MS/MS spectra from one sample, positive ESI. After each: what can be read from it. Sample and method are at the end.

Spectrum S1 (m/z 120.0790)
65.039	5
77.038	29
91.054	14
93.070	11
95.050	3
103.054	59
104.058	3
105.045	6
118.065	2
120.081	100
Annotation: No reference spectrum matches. No formula scored well. Low-mass fragments fit 103.054 C8H7+, 93.070 C7H9+, 77.038 C6H5+, 65.039 C5H5+. Eluted at 3.3 min.

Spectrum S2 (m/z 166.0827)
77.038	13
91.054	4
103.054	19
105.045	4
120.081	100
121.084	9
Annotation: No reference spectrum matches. No formula scored well. Eluted at 3.3 min.

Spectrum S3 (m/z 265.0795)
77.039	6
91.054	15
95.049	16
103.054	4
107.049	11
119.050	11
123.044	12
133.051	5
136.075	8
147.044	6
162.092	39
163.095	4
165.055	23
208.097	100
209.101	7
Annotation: The ion is C10H14N2NaO5+. This ion alone may not settle the call. Some main peaks are unassigned, so the spectrum may be mixed. Eluted at 4.3 min.

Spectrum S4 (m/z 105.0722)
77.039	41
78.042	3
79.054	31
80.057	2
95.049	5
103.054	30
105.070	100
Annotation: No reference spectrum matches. No formula scored well. Eluted at 4.1 min.

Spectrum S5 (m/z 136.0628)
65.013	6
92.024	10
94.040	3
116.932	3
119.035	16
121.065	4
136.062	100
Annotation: The ion is C5H6N5+. This scan alone may not settle the call. Eluted at 3.1 min.
Assigned peaks: 136.062 C5H6N5+ precursor; 119.035 C5H3N4+ (NH3 lost); 94.040 C4H4N3+ (CH2N2 lost); 92.024 C4H2N3+ (CH4N2 lost); 65.013 C3HN2+ (C2H5N3 lost)

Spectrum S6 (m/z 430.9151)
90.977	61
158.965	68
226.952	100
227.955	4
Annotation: Likely inorganic or metal-containing ion. Eluted at 1.1 min.

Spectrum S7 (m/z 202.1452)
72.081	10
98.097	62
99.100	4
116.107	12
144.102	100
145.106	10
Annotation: [M+H]+ of C10H19NO3; best candidate, uncertain: CC(=O)CC(C)NC(C(=O)O)C(C)C. Class: Carboxylic acids and derivatives. This scan alone may not settle the call. Eluted at 3.0 min.
Possible structures for C10H19NO3 [M+H]+ (probability): CC(=O)CC(C)NC(C(=O)O)C(C)C: 0.59; none of these: 0.41
Assigned peaks: 144.102 C7H14NO2+ (C3H6O lost); 116.107 C6H14NO+ (C4H6O2 lost); 98.097 C6H12N+; 72.081 C4H10N+

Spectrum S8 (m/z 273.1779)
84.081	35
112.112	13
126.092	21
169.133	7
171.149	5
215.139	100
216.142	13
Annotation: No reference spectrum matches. No formula scored well. Eluted at 3.3 min.

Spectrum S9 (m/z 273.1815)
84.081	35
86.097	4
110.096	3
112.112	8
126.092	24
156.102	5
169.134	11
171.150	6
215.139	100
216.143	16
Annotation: [M+H]+ of C13H24N2O4, probably CC(=O)CC(C)NCCCCC(NC(C)=O)C(=O)O. Class: Carboxylic acids and derivatives. Eluted at 3.2 min.
Possible structures for C13H24N2O4 [M+H]+ (probability): CC(=O)CC(C)NCCCCC(NC(C)=O)C(=O)O: 0.73; none of these: 0.27
Assigned peaks: 215.139 C10H19N2O3+ (*C(C)NCCCCC(NC(C)=O)C(=O)O); 171.150 C9H19N2O+; 169.134 C9H17N2O+; 156.102 C8H14NO2+; 126.092 C7H12NO+; 112.112 C7H14N+; 84.081 C5H10N+

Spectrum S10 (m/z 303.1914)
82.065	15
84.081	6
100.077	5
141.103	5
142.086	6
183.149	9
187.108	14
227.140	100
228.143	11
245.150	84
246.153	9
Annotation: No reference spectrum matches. Candidate ion formulas, none certain: C14H27N2O5+ (score 0.72, explains 86%). The first would be C14H26N2O5 as [M+H]+. If C14H27N2O5+: peaks explained: 245.150 C11H21N2O4+, 227.140 C11H19N2O3+, 187.108 C8H15N2O3+, 183.149 C10H19N2O+, 142.086 C7H12NO2+, 141.103 C7H13N2O+, 100.077 C5H10NO+, 84.081 C5H10N+, 82.065 C5H8N+. Eluted at 3.0 min.

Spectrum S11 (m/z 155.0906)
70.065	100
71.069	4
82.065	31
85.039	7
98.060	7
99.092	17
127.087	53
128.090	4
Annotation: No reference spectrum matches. No formula scored well. Low-mass fragments fit 85.039 C3H5N2O+. Eluted at 2.9 min.

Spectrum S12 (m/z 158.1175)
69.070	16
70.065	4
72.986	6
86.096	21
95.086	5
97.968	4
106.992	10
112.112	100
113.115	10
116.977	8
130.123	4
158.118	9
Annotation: Ion C8H16NO2+, likely [M+H]+ of C8H15NO2; structure open. Class: Carboxylic acids and derivatives. Eluted at 5.0 min.
Assigned peaks: 158.118 C8H16NO2+ precursor; 112.112 C7H14N+ (CH2O2 lost); 95.086 C7H11+ (CH5NO2 lost); 86.096 C5H12N+ (C3H4O2 lost); 69.070 C5H9+ (C3H7NO2 lost)

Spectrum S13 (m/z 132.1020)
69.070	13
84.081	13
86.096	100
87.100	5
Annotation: Tentatively Leucine, CC(C)CC(N)C(=O)O or a related isomer (C6H13NO2, [M+H]+). Class: Carboxylic acids and derivatives. Eluted at 1.4 min.
Possible structures for C6H13NO2 [M+H]+ (probability): Leucine, CC(C)CC(N)C(=O)O: 0.62; Isoleucine, CCC(C)C(N)C(=O)O: 0.05; none of these: 0.33
Assigned peaks: 86.096 C5H12N+ (CH2O2 lost); 84.081 C5H10N+ (CH4O2 lost); 69.070 C5H9+ (CH5NO2 lost)

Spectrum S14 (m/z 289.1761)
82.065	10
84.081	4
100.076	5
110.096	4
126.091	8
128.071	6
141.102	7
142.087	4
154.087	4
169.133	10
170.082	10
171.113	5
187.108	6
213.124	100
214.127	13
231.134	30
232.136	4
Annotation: Best ion formula, uncertain: C13H25N2O5+. Class: Carboxylic acids and derivatives. Eluted at 2.1 min.
Assigned peaks: 231.134 C10H19N2O4+ (C3H6O lost); 213.124 C10H17N2O3+ (C3H8O2 lost); 187.108 C8H15N2O3+; 171.113 C8H15N2O2+; 170.082 C8H12NO3+; 169.133 C9H17N2O+; 154.087 C8H12NO2+; 142.087 C7H12NO2+; 141.102 C7H13N2O+; 128.071 C6H10NO2+; 126.091 C7H12NO+; 110.096 C7H12N+; 100.076 C5H10NO+; 84.081 C5H10N+; 82.065 C5H8N+

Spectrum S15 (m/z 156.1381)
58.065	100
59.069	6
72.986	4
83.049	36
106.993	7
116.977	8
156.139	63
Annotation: [M+H]+ of C9H17NO, probably Triacetonamine, CC1(C)CC(=O)CC(C)(C)N1. Class: Piperidines. Eluted at 2.1 min.
Possible structures for C9H17NO [M+H]+ (probability): Triacetonamine, CC1(C)CC(=O)CC(C)(C)N1: 0.87; none of these: 0.13
Assigned peaks: 156.139 C9H18NO+ precursor; 83.049 C5H7O+ (C4H11N lost); 58.065 C3H8N+ (C6H10O lost)

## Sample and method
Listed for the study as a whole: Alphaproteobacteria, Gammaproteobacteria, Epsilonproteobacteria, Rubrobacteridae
Instrument: maXis
Method: C18 reversed phase, positive ESI, maXis QToF
Extract: acetone extract of biomass
Material: bacterial cells
Title: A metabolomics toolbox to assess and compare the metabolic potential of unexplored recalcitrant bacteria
Keywords: recalcitrant bacteria, marine bacteria, soil bacteria, novel bacteria species
